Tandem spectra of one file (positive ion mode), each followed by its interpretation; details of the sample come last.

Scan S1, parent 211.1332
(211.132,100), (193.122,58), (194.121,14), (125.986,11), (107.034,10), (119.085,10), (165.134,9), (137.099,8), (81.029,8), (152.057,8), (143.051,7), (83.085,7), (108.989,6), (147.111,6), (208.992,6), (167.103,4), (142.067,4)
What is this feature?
Best ion formula, uncertain: C12H19O3+. RT = 5.0 min

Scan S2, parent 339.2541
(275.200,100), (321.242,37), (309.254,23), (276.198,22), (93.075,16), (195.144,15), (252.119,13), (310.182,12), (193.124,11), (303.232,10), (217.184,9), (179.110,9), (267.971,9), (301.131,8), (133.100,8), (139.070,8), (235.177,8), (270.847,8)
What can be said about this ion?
Best ion formula, uncertain: C20H35O4+. (p = 0.86). RT = 7.9 min.
Assigned peaks: 133.100 C10H13+; 275.200 C18H27O2+ (loss of C2H8O2); 303.232 C20H31O2+ (loss of 2 H2O); 321.242 C20H33O3+ (loss of H2O)

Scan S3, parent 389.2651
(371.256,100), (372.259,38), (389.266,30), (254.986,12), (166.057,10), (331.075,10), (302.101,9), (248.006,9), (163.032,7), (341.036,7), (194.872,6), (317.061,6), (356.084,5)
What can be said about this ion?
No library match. Formula candidates: C19H37N2O6+ (44% of fragment height). Top candidate: [M+H]+ of C19H36N2O6. RT = 8.3 min

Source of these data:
Source: Citrus sinensis
Instrument: maXis 4G
Study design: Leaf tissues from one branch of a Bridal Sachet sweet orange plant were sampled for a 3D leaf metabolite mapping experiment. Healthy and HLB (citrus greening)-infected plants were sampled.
Sample: extract: ethanol (100%); material: leaf
Study: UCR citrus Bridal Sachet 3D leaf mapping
